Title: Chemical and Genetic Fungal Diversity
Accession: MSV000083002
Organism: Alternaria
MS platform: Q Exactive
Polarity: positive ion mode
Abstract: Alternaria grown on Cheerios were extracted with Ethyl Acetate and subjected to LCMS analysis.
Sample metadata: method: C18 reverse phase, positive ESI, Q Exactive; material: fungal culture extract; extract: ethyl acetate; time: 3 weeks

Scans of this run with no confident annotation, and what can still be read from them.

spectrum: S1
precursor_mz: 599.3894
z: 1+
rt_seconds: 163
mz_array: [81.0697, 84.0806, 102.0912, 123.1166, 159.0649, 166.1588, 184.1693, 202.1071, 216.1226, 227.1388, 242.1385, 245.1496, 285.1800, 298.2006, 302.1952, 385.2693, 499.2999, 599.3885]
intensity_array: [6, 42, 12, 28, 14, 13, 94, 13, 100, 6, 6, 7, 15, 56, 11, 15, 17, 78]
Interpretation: Tentative composition C31H55N2O9+. Estimated probability 0.67.

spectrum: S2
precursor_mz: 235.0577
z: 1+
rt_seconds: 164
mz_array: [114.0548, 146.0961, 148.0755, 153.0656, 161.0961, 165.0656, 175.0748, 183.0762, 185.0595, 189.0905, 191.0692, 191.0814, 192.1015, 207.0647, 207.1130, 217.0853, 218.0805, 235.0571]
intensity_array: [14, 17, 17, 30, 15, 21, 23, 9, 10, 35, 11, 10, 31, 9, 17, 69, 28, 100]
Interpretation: Tentative composition C10H12NaO5+. Another ion of the same compound would help confirm this. Much of the strong signal is not assigned to this ion.

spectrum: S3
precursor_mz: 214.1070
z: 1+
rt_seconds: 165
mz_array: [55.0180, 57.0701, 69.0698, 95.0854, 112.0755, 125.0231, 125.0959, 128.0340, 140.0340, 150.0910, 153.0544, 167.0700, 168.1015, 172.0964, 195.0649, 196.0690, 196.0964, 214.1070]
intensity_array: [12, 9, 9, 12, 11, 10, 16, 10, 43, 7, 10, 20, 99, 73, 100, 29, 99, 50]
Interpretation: The ion is C10H16NO4+. Estimated probability 0.99.

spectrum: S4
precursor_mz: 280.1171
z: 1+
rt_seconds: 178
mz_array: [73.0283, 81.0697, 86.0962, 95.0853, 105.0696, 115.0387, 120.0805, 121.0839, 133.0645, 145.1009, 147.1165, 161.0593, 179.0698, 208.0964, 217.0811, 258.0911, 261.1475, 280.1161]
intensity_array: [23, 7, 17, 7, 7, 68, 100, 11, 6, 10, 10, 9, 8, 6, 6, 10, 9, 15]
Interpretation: C14H18NO5+; most likely C14H17NO5 as [M+H]+. No structure assigned. Class: Carboxylic acids and derivatives. Estimated probability 0.80.
Structure candidates for C14H17NO5 [M+H]+, most likely first: 5-[[(1S)-1-carboxy-2-phenylethyl]amino]-5-oxopentanoic acid, O=C(O)CCCC(=O)NC(Cc1ccccc1)C(=O)O 0.07; 2-[(4-methoxy-4-oxobutanoyl)amino]-3-phenylpropanoic acid, COC(=O)CCC(=O)NC(Cc1ccccc1)C(=O)O (in silico) 0.04; other 0.89

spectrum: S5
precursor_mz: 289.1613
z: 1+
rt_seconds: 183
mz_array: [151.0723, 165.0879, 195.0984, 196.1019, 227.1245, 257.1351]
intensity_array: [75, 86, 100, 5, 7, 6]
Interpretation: [M+H]+ of C10H20N6O4; best candidate, uncertain: COCN(CO)c1nc(N)nc(N(COC)COC)n1. Estimated probability 0.50.
Structure candidates for C10H20N6O4 [M+H]+, most likely first: COCN(CO)c1nc(N)nc(N(COC)COC)n1 0.50; COCNc1nc(NCOC)nc(N(CO)COC)n1 0.13; other 0.37

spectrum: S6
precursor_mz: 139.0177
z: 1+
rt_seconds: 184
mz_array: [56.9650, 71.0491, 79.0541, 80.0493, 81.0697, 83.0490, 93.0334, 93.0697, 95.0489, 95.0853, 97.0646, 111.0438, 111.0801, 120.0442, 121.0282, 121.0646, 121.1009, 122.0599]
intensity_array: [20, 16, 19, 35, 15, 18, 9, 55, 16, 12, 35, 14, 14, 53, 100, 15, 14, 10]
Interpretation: No confident match or formula.

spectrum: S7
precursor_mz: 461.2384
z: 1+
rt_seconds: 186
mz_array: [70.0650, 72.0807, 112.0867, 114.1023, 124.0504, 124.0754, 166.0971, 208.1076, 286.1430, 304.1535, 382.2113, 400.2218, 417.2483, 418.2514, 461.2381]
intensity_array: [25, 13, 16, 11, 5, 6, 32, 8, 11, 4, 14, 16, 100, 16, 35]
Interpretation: C23H33N4O6+; most likely C23H32N4O6 as [M+H]+. No structure assigned. Estimated probability 0.82.

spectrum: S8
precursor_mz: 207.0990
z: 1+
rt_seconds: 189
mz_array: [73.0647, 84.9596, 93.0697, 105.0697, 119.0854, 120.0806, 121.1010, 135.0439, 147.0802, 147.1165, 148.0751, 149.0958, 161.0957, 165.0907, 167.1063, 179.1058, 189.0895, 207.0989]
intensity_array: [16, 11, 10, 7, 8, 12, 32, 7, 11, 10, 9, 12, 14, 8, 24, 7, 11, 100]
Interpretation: Mass differences fit H2O to 189.0895. By mass alone: 121.1010 C9H13+, 93.0697 C7H9+, 73.0647 C4H9O+.

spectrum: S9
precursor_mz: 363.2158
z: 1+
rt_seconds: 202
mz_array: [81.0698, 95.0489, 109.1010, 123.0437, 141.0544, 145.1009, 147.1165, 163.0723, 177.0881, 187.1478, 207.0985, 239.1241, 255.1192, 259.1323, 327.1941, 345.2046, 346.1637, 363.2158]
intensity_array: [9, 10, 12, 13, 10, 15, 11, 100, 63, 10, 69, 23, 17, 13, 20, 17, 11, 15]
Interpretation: C21H31O5+; most likely C21H30O5 as [M+H]+. No structure assigned. Much of the strong signal is not assigned to this ion.

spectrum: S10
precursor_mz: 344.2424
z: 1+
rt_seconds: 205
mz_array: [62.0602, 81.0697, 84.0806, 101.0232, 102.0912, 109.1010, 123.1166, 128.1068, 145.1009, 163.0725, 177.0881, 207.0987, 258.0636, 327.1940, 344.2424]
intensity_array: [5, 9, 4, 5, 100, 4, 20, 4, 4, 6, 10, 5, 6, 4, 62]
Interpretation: Tentative composition C18H34NO5+. Estimated probability 0.51.

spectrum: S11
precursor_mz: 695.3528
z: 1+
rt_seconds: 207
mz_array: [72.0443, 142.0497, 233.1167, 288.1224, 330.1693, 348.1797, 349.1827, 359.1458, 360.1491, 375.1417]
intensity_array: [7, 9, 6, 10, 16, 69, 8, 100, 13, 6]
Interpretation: The ion at 348.1797 would be the monomer if this is a proton-bound dimer. By mass alone: 142.0497 C6H8NO3+, 72.0443 C3H6NO+.

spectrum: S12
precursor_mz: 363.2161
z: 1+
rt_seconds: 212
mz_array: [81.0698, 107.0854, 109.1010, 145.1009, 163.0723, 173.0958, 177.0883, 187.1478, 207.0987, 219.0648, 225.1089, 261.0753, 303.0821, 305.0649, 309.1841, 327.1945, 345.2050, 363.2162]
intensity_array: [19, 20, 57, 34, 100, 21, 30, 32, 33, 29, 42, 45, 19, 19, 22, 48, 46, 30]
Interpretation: C21H31O5+; most likely C21H30O5 as [M+H]+. No structure assigned. Estimated probability 0.73.

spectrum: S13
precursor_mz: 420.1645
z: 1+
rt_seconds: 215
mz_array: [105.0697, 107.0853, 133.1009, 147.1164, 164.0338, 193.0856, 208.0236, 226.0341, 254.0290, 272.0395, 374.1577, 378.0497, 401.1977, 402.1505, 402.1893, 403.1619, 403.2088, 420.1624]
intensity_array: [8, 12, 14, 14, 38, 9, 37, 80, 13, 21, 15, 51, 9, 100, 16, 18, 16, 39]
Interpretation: C21H26NO8+; most likely C21H25NO8 as [M+H]+. No structure assigned. Estimated probability 0.95.

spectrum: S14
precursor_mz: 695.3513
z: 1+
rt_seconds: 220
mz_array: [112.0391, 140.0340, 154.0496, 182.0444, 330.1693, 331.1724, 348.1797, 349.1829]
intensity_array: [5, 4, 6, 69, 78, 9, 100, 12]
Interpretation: Tentative composition C38H51N2O10+. Estimated probability 0.53.

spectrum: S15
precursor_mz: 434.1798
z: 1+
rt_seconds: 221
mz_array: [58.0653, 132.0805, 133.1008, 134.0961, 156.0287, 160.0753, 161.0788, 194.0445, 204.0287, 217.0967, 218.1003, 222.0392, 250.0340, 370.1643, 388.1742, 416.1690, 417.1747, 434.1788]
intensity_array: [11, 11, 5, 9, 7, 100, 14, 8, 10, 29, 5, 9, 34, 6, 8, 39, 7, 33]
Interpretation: C22H28NO8+; most likely C22H27NO8 as [M+H]+. No structure assigned. Estimated probability 0.80.
